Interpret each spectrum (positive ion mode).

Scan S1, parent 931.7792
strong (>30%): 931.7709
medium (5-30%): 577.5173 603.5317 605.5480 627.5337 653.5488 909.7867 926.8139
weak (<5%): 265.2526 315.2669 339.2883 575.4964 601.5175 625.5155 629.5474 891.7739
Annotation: Ion formula probably C59H104NaO6+. (p = 0.67). RT 10.6 min.
Annotated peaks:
  m/z 931.7709 C59H104NaO6+ precursor
  m/z 575.4964 C35H68NaO4+
  m/z 265.2526 C18H33O+

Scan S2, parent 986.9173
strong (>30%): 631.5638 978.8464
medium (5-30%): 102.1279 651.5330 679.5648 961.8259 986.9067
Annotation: Ion formula C63H120NO6+; adduct and structure open. This scan alone may not settle the call. Some main peaks are unassigned, so the spectrum may be mixed. RT 10.7 min.

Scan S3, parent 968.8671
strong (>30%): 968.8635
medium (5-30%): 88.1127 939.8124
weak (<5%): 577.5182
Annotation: Ion formula probably C62H114NO6+. This scan alone may not settle the call. (p = 0.77). RT 10.4 min.
Annotated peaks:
  m/z 968.8635 C62H114NO6+ precursor
  m/z 577.5182 C37H69O4+

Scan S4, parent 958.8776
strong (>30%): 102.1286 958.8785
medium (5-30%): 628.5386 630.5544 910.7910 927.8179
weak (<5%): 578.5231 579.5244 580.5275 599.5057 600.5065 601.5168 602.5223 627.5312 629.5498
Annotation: Ion formula probably C61H116NO6+. (p = 0.76). RT 10.5 min.
Annotated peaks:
  m/z 958.8785 C61H116NO6+ precursor
  m/z 629.5498 C41H73O4+
  m/z 601.5168 C39H69O4+
  m/z 580.5275 C36H70NO4+

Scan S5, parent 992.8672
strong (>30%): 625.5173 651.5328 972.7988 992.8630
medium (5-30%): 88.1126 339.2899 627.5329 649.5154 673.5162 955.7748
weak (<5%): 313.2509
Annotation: Ion formula probably C64H114NO6+. Likely class: Glycerolipids. (p = 0.77). RT 10.3 min.
Annotated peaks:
  m/z 992.8630 C64H114NO6+ precursor
  m/z 651.5328 C43H71O4+
  m/z 649.5154 C43H69O4+
  m/z 627.5329 C41H71O4+
  m/z 625.5173 C41H69O4+
  m/z 339.2899 C21H39O3+
  m/z 313.2509 C22H33O+

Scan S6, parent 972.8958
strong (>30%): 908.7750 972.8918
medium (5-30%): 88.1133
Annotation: Ion formula probably C62H118NO6+. RT 10.7 min.

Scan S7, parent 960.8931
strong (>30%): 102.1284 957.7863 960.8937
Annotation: Ion formula probably C61H118NO6+. (p = 0.64). RT 10.7 min.

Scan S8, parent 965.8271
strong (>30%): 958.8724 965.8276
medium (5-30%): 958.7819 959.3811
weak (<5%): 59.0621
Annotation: Ion formula C61H109N2O6+; adduct and structure open. This ion alone may not settle the call. Some main peaks are unassigned, so the spectrum may be mixed. RT 10.5 min.

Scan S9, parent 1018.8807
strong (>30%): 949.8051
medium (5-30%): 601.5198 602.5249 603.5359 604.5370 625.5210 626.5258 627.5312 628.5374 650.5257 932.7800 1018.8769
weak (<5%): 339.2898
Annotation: Ion formula probably C66H116NO6+. (p = 0.76). RT 10.4 min.
Annotated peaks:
  m/z 1018.8769 C66H116NO6+ precursor
  m/z 627.5312 C41H71O4+
  m/z 625.5210 C41H69O4+
  m/z 603.5359 C39H71O4+
  m/z 602.5249 C42H68NO+
  m/z 601.5198 C39H69O4+
  m/z 339.2898 C21H39O3+

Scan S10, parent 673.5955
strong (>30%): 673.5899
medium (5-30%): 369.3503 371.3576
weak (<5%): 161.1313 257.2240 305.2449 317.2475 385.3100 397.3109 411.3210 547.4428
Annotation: Probably CE 20:4, C47H76O2, as [M+H]+. (p = 0.90). RT 10.6 min.
Annotated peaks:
  m/z 673.5899 C47H77O2+ precursor
  m/z 397.3109 C27H41O2+
  m/z 385.3100 C26H41O2+
  m/z 369.3503 C27H45+
  m/z 317.2475 C21H33O2+
  m/z 305.2449 C20H33O2+
  m/z 257.2240 C19H29+
  m/z 161.1313 C12H17+

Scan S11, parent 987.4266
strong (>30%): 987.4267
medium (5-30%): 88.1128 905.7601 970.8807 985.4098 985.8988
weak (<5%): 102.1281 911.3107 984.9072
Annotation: Fragments with one fitting formula: 102.1281 C6H16N+, 88.1128 C5H14N+. RT 10.5 min.

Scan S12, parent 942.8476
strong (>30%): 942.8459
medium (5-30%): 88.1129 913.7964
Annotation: Ion formula probably C60H112NO6+. This scan alone may not settle the call. (p = 0.70). RT 10.3 min.

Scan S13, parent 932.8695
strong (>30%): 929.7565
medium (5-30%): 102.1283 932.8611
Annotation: Ion formula probably C59H114NO6+. This scan alone may not settle the call. Some main peaks are unassigned, so the spectrum may be mixed. RT 10.4 min.

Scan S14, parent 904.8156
strong (>30%): 601.5177 603.5323 904.8179
medium (5-30%): 575.5030 577.5174 599.5029 604.5317 605.5363 606.5428 627.5353 883.7667 887.7901
weak (<5%): 339.2874 602.5193 607.5493
Annotation: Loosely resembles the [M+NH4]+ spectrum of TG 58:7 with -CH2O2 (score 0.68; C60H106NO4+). RT 10.5 min.

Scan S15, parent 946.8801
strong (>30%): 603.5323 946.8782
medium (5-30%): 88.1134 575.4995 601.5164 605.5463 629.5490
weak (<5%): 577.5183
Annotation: Ion formula probably C60H116NO6+. (p = 0.89). RT 10.7 min.
Annotated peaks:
  m/z 946.8782 C60H116NO6+ precursor
  m/z 605.5463 C39H73O4+
  m/z 603.5323 C39H71O4+
  m/z 577.5183 C37H69O4+
  m/z 575.4995 C37H67O4+

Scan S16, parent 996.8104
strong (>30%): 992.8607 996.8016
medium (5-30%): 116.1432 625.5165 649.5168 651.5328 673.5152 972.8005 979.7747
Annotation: Ion formula probably C65H106NO6+. This scan alone may not settle the call. RT 10.3 min.

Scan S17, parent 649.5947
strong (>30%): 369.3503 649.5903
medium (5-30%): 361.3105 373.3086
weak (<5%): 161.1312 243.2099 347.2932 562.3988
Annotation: Tentatively the lipid CE 18:2 (C45H76O2, [M+H]+). (p = 0.56). RT 10.8 min.
Annotated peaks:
  m/z 649.5903 C45H77O2+ precursor
  m/z 373.3086 C25H41O2+
  m/z 369.3503 C27H45+
  m/z 361.3105 C24H41O2+
  m/z 347.2932 C23H39O2+
  m/z 243.2099 C18H27+
  m/z 161.1312 C12H17+

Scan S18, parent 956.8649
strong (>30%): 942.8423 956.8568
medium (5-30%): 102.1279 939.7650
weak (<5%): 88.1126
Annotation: Ion formula probably C61H114NO6+. Likely class: Glycerolipids. This scan alone may not settle the call. (p = 0.87). RT 10.3 min.
Annotated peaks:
  m/z 956.8568 C61H114NO6+ precursor
  m/z 942.8423 C60H112NO6+

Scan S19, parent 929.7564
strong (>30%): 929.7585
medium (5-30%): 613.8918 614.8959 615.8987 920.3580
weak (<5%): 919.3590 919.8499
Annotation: Ion formula C59H102NaO6+; adduct and structure open. This ion alone may not settle the call. RT 10.4 min.

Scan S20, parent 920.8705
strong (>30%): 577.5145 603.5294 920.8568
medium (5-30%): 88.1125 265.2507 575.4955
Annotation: C58H114NO6+; most likely C58H110O6 as [M+NH4]+. No structure assigned. Likely class: Glycerolipids. (p = 0.89). RT 10.7 min.
Annotated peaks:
  m/z 920.8568 C58H114NO6+ precursor
  m/z 577.5145 C37H69O4+
  m/z 265.2507 C18H33O+

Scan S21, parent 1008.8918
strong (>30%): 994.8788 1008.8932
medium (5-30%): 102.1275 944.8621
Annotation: Ion formula probably C65H118NO6+. This scan alone may not settle the call. (p = 0.77). RT 10.5 min.
Annotated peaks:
  m/z 1008.8932 C65H118NO6+ precursor
  m/z 994.8788 C64H116NO6+
  m/z 944.8621 C60H114NO6+

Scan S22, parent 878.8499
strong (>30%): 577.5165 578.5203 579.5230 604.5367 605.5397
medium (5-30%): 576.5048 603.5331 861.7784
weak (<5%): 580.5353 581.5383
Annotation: Ion formula probably C56H112NO5+. Some main peaks are unassigned, so the spectrum may be mixed. RT 10.7 min.

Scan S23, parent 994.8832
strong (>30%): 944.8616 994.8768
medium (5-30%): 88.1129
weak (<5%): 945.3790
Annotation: Ion formula probably C64H116NO6+. (p = 0.79). RT 10.4 min.
Annotated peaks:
  m/z 994.8768 C64H116NO6+ precursor
  m/z 944.8616 C60H114NO6+

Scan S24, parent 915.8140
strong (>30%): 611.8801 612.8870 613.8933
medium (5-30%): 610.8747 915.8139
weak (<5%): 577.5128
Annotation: Ion formula C57H107N2O6+; adduct and structure open. This ion alone may not settle the call. Some main peaks are unassigned, so the spectrum may be mixed. RT 10.5 min.

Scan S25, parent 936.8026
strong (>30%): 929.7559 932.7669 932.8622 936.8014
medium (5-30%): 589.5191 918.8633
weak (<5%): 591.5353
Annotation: Ion formula probably C60H106NO6+. Some main peaks are unassigned, so the spectrum may be mixed. RT 10.4 min.

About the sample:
Run type: pooled QC
Project: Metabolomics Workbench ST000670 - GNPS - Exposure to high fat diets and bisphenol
